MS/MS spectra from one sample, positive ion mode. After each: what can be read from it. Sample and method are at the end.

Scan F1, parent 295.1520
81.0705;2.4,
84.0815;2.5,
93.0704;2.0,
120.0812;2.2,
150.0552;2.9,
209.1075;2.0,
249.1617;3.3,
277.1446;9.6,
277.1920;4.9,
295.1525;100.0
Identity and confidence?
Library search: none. Formula: undetermined. Low-mass fragments fit 120.0812 C8H10N+, 93.0704 C7H9+, 84.0815 C5H10N+, 81.0705 C6H9+. Often a marker: 120.0812 (phenylalanine immonium), 84.0815 (lysine or pipecolate immonium); isomers are possible. RT 4.2 min.

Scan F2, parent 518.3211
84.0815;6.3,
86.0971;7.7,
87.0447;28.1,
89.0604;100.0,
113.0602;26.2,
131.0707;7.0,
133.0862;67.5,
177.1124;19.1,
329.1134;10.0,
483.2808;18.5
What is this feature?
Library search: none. Formula: undetermined. Low-mass fragments fit 133.0862 C6H13O3+, 131.0707 C6H11O3+, 113.0602 C6H9O2+, 89.0604 C4H9O2+, 87.0447 C4H7O2+, 86.0971 C5H12N+, 84.0815 C5H10N+. Often a marker: 133.0862 (polyethylene glycol unit), 89.0604 (polyethylene glycol unit); isomers are possible. RT 4.2 min.

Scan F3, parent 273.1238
84.0814;64.2 (C5H10N+),
162.0551;24.6 (C9H8NO2+),
273.1235;100.0 (C15H17N2O3+ precursor)
Annotation?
Ion formula probably C15H17N2O3+. Confidence 0.64. RT 4.2 min.

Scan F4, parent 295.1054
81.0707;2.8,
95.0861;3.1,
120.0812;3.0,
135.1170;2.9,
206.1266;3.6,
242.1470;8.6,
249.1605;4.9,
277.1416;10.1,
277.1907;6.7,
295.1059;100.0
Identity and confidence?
Ion formula C15H16N2NaO3+; adduct and structure open. This ion alone may not settle the call. RT 4.2 min.

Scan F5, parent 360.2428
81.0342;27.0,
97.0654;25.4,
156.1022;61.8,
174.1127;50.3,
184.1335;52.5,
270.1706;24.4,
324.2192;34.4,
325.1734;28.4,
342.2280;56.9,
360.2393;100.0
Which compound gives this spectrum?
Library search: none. Formula: undetermined. Low-mass fragments fit 156.1022 C8H14NO2+, 97.0654 C6H9O+, 81.0342 C5H5O+. RT 4.3 min.

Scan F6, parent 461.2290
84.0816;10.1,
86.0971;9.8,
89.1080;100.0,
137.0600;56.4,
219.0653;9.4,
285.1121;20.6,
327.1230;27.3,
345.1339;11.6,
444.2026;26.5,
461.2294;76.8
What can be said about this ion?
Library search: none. Tentative formulas, best first: C24H33N2O7+, score 0.86; C19H38N2NaO7S+, score 0.08. Assuming C24H33N2O7+: fragment formulas: 444.2026 C24H30NO7+, 345.1339 C19H21O6+, 327.1230 C19H19O5+, 285.1121 C17H17O4+, 219.0653 C12H11O4+, 137.0600 C8H9O2+, 89.1080 C4H13N2+, 86.0971 C5H12N+, 84.0816 C5H10N+. Neutral losses: NH3 to 444.2026. RT 4.3 min.

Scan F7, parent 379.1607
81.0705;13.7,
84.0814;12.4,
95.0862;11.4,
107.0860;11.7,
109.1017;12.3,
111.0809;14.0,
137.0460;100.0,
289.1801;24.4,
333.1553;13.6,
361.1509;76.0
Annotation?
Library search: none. Tentative formulas, best first: C17H23N4O6+, score 0.37. Neutral losses: H2O to 361.1509, CH2O2 to 333.1553. Low-mass fragments fit 137.0460 C5H5N4O+, 111.0809 C7H11O+, 109.1017 C8H13+, 107.0860 C8H11+, 95.0862 C7H11+, 84.0814 C5H10N+, 81.0705 C6H9+. RT 4.3 min.

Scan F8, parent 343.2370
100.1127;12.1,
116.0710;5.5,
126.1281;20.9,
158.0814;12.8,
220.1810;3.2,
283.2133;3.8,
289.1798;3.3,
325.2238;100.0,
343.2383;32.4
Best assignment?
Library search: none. Formula: undetermined. Low-mass fragments fit 126.1281 C8H16N+, 116.0710 C5H10NO2+, 100.1127 C6H14N+. RT 4.3 min.

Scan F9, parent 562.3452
87.0447;31.7 (C4H7O2+),
89.0604;100.0 (C4H9O2+),
113.0602;25.6 (C6H9O2+),
131.0706;7.0 (C6H11O3+),
133.0862;63.3 (C6H13O3+),
175.0969;5.8 (C8H15O4+),
177.1125;20.3 (C8H17O4+),
213.1239;4.6,
219.1228;4.7 (C10H19O5+),
527.3077;16.9 (C24H47O12+)
Annotation?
Ion formula probably C24H52NO13+. Confidence 0.66. RT 4.3 min.
Possible structures for C24H48O13 [M+NH4]+ (probability): O=CCOCCOCCOCCOCCOCCOCCOCCOCCOCCOCCOCCO 0.26; COC(=O)CCOCCOCCOCCOCCOCCOCCOCCOCCOCCOCCO 0.04; other 0.70

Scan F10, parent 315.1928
84.0814;100.0 (C5H10N+),
110.0969;44.3 (C7H12N+),
112.1125;36.7 (C7H14N+),
127.1233;19.3 (C7H15N2+),
130.0865;15.6 (C6H12NO2+),
154.0864;11.7 (C8H12NO2+),
156.1021;18.0 (C8H14NO2+),
173.1286;19.8 (C8H17N2O2+),
199.1079;23.3 (C9H15N2O3+),
271.2017;35.2 (C14H27N2O3+)
Identity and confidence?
Ion formula probably C15H27N2O5+. A better scan would help confirm this. Confidence 0.71. RT 4.4 min.

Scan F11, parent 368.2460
116.0711;3.5,
209.1651;4.8,
213.1237;4.4,
290.2114;22.0 (C18H28NO2+),
304.2269;5.2 (C19H30NO2+),
314.2115;8.4 (C20H28NO2+),
332.2222;100.0 (C20H30NO3+),
350.2330;82.3 (C20H32NO4+),
368.2459;76.4 (C20H34NO5+ precursor)
Annotation?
Ion formula probably C20H34NO5+. Confidence 0.78. RT 4.4 min.

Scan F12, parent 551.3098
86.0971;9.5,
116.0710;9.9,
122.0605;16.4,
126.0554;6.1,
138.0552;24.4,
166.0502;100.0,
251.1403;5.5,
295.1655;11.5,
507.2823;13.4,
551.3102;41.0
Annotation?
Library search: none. Formula: undetermined. Low-mass fragments fit 138.0552 C7H8NO2+, 126.0554 C6H8NO2+, 122.0605 C7H8NO+, 116.0710 C5H10NO2+, 86.0971 C5H12N+. RT 4.4 min.

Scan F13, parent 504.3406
84.0815;8.6,
86.0970;8.8,
87.0447;18.5 (C4H7O2+),
89.0604;100.0 (C4H9O2+),
110.0718;4.2,
116.0711;8.0,
131.0707;7.0 (C6H11O3+),
133.0862;59.8 (C6H13O3+),
177.1125;19.1 (C8H17O4+),
487.3132;4.2 (C22H47O11+)
Identity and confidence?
Tentatively OCCOCCOCCOCCOCCCCOCCOCCOCCOCCOCCO or a related isomer (C22H46O11, [M+NH4]+). Confidence 0.51. RT 4.4 min.
Possible structures for C22H46O11 [M+NH4]+ (probability): CC(O)COC(C)COCCOCCOCCOCCOCCOCCOCCOCCO (in silico) 0.12; OCCOCCOCCOCCOCCCCOCCOCCOCCOCCOCCO 0.04; CC(CO)OCC(C)OCCOCCOCCOCCOCCOCCOCCOCCO (in silico) 0.03; other 0.81

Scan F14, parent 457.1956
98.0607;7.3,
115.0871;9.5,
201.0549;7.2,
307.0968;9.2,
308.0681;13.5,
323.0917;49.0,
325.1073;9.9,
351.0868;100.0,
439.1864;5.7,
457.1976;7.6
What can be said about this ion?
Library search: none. Tentative formulas, best first: C23H26N6NaO3+, score 0.14. Low-mass fragments fit 115.0871 C5H11N2O+, 98.0607 C5H8NO+. RT 4.4 min.

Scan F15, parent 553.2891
86.0971;19.3 (C5H12N+),
100.0763;100.0 (C5H10NO+),
169.1336;12.1 (C9H17N2O+),
213.1600;34.7 (C11H21N2O2+),
229.1186;24.5 (C10H17N2O4+),
241.1547;14.4 (C12H21N2O3+),
247.1291;88.3 (C10H19N2O5+),
274.1404;15.6 (C11H20N3O5+),
342.2028;19.7 (C16H28N3O5+),
360.2134;53.5 (C16H30N3O6+)
Which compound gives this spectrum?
Ion formula probably C26H41N4O9+. Confidence 0.50. RT 4.4 min.

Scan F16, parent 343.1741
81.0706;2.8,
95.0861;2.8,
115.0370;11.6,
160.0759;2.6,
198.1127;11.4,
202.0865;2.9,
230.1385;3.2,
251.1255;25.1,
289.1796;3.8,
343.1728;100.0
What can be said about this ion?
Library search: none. Formula: undetermined. Low-mass fragments fit 95.0861 C7H11+, 81.0706 C6H9+. RT 4.4 min.

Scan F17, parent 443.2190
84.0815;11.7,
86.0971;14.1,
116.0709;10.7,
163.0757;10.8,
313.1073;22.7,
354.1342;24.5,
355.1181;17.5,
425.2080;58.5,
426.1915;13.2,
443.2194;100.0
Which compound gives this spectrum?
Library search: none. Tentative formulas, best first: C24H31N2O6+, score 0.80; C19H36N2NaO6S+, score 0.09. Assuming C24H31N2O6+: assigned ions: 426.1915 C24H28NO6+, 425.2080 C24H29N2O5+, 355.1181 C20H19O6+, 354.1342 C20H20NO5+, 313.1073 C18H17O5+, 163.0757 C10H11O2+, 116.0709 C5H10NO2+, 86.0971 C5H12N+, 84.0815 C5H10N+. Neutral losses: H2O to 425.2080. RT 4.4 min.

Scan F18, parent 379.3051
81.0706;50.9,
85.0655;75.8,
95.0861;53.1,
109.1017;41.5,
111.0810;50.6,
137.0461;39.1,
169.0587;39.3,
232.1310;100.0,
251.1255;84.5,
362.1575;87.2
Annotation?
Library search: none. Formula: undetermined. Low-mass fragments fit 137.0461 C5H5N4O+, 111.0810 C7H11O+, 109.1017 C8H13+, 95.0861 C7H11+, 85.0655 C5H9O+, 81.0706 C6H9+. RT 4.4 min.

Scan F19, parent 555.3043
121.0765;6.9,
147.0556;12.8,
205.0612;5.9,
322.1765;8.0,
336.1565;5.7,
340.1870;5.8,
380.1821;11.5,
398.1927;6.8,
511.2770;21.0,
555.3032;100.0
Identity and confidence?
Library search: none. Tentative formulas, best first: C26H43N4O9+, score 0.15. Low-mass fragments fit 121.0765 C7H9N2+. RT 4.5 min.

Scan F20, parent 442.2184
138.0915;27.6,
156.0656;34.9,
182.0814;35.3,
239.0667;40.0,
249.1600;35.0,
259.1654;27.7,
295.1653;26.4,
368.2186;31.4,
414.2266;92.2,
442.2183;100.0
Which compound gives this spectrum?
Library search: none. Formula: undetermined. Neutral losses: C2H2O3 to 368.2186. RT 4.5 min.

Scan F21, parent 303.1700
84.0815;32.6 (C5H10N+),
124.0760;20.9 (C7H10NO+),
144.1385;41.8 (C8H18NO+),
158.0602;6.6 (C10H8NO+),
180.1021;100.0 (C10H14NO2+),
199.0756;4.8 (C13H11O2+),
257.1650;17.4 (C16H21N2O+),
267.1017;3.8,
285.2173;4.7,
303.1707;28.4 (C17H23N2O3+ precursor)
What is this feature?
Ion C17H23N2O3+, likely [M+H]+ of C17H22N2O3; structure open. A better scan would help confirm this. Confidence 0.87. RT 4.5 min.

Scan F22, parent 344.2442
81.0705;11.5 (C6H9+),
84.0815;9.1 (C5H10N+),
86.0971;16.2 (C5H12N+),
95.0862;13.6 (C7H11+),
142.1230;11.4 (C8H16NO+),
158.1176;18.1 (C8H16NO2+),
291.1946;15.3,
308.2225;21.5 (C18H30NO3+),
326.2311;40.1,
344.2434;100.0 (C18H34NO5+ precursor)
Best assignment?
Ion formula probably C18H34NO5+. Confidence 0.72. RT 4.5 min.

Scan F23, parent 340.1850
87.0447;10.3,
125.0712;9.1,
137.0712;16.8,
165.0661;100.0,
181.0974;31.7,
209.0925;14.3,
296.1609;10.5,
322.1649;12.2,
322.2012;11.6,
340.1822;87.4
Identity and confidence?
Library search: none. Formula: undetermined. Low-mass fragments fit 137.0712 C7H9N2O+, 125.0712 C6H9N2O+, 87.0447 C4H7O2+. RT 4.5 min.

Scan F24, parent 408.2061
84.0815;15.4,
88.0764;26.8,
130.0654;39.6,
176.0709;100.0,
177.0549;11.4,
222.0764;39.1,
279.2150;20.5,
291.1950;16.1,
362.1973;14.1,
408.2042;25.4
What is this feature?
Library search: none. Formula: undetermined. Low-mass fragments fit 130.0654 C9H8N+, 88.0764 C4H10NO+, 84.0815 C5H10N+. Often a marker: 130.0654 (indole methylene), 84.0815 (lysine or pipecolate immonium); isomers are possible. RT 4.6 min.

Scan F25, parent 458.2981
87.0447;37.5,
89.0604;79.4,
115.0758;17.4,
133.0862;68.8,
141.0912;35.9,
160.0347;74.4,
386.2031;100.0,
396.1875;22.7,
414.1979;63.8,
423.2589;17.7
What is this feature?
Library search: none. Formula: undetermined. Low-mass fragments fit 133.0862 C6H13O3+, 115.0758 C6H11O2+, 89.0604 C4H9O2+, 87.0447 C4H7O2+. Often a marker: 133.0862 (polyethylene glycol unit), 89.0604 (polyethylene glycol unit); isomers are possible. RT 4.6 min.

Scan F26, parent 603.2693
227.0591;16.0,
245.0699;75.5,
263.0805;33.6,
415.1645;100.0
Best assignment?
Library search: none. Tentative formulas, best first: C34H39N2O8+, score 0.08. RT 4.6 min.

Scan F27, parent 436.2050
84.0815;14.1 (C5H10N+),
86.0971;16.8 (C5H12N+),
116.0711;16.8 (C5H10NO2+),
138.0528;51.6 (C5H9NNaO2+),
182.0795;20.3 (C7H13NNaO3+),
249.1578;13.3 (C12H22N2NaO2+),
295.1633;51.1 (C13H24N2NaO4+),
364.2216;31.7 (C17H31N3NaO4+),
374.2053;46.7 (C18H29N3NaO4+),
392.2159;100.0 (C18H31N3NaO5+)
What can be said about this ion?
Ion formula probably C19H31N3NaO7+. This ion alone may not settle the call. Confidence 0.65. RT 4.6 min.

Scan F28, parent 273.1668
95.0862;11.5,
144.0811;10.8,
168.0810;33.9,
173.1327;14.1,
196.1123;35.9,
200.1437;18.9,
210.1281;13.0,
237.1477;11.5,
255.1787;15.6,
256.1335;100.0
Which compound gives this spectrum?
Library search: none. Formula: undetermined. Low-mass fragments fit 173.1327 C13H17+, 95.0862 C7H11+. RT 4.6 min.

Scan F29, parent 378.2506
81.0706;40.8 (C6H9+),
93.0705;37.7 (C7H9+),
95.0862;65.8 (C7H11+),
97.0654;38.9 (C6H9O+),
135.0808;40.5 (C9H11O+),
289.1800;100.0 (C18H25O3+),
307.1909;53.7 (C18H27O4+),
325.2008;56.7 (C18H29O5+),
332.1969;66.1,
360.2373;66.9 (C18H34NO6+)
Identity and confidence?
Ion formula probably C18H36NO7+. This ion alone may not settle the call. Confidence 0.50. RT 4.6 min.

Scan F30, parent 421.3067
84.0815;64.2 (C5H10N+),
130.0866;26.7 (C6H12NO2+),
167.0818;3.2,
233.0763;16.6,
274.2169;11.1 (C18H28NO+),
292.2273;100.0 (C18H30NO2+),
376.2849;6.9 (C23H38NO3+),
421.3071;94.6 (C24H41N2O4+ precursor)
Identity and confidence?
Ion formula probably C24H41N2O4+. A better scan would help confirm this. Confidence 0.72. RT 4.6 min.

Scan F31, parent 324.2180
86.0971;24.7 (C5H12N+),
105.0704;9.5 (C8H9+),
132.1022;15.8 (C6H14NO2+),
133.1014;24.3 (C10H13+),
147.1169;11.1 (C11H15+),
151.1119;8.9 (C10H15O+),
175.1119;8.0 (C12H15O+),
288.1958;29.9 (C18H26NO2+),
306.2065;100.0 (C18H28NO3+),
324.2173;95.9 (C18H30NO4+ precursor)
What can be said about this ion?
[M+H]+ of C18H29NO4; probably JA-L-Ile, CCC=CCC1C(=O)CCC1CC(=O)NC(C(=O)O)C(C)CC or a near isomer. Confidence 0.77. RT 4.6 min.
Possible structures for C18H29NO4 [M+H]+ (probability): JA-L-Ile, CCC=CCC1C(=O)CCC1CC(=O)NC(C(=O)O)C(C)CC 0.14; CCC=CCC1C(=O)CCC1CC(=O)NC(CC(C)C)C(=O)O 0.14; other 0.72

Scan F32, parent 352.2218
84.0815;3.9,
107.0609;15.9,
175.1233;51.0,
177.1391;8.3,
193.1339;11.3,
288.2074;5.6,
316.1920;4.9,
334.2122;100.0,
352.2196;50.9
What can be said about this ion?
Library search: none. Tentative formulas, best first: C18H30N3O4+, score 0.78. If right, neutral C18H29N3O4, [M+H]+. Assuming C18H30N3O4+: main product ions: 334.2122 C18H28N3O3+, 288.2074 C17H26N3O+, 193.1339 C11H17N2O+, 177.1391 C11H17N2+, 175.1233 C11H15N2+, 107.0609 C6H7N2+. Neutral losses: H2O to 334.2122. RT 4.6 min.

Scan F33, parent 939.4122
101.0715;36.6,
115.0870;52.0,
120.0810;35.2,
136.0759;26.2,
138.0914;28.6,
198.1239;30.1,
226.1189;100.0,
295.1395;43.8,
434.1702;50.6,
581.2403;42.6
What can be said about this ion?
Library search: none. Formula: undetermined. Low-mass fragments fit 136.0759 C8H10NO+, 120.0810 C8H10N+, 115.0870 C5H11N2O+, 101.0715 C4H9N2O+. Often a marker: 136.0759 (tyrosine immonium), 120.0810 (phenylalanine immonium); isomers are possible. RT 4.6 min.

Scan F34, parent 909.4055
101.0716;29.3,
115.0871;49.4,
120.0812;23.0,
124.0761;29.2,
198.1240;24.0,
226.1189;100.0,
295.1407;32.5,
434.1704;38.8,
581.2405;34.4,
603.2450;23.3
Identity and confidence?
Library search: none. Formula: undetermined. Low-mass fragments fit 124.0761 C7H10NO+, 120.0812 C8H10N+, 115.0871 C5H11N2O+, 101.0716 C4H9N2O+. Often a marker: 120.0812 (phenylalanine immonium); isomers are possible. RT 4.7 min.

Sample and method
Species: Mus musculus
Acquired on: Q Exactive
Study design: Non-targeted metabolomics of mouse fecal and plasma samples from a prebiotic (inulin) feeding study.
Preparation in this study: Extraction with Phree phospholipid removal kit; LC-MS/MS on Q Exactive.
This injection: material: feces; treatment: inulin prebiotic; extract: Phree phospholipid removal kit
Title: Plasma and Fecal Samples
Tags: metabolomics, plasma
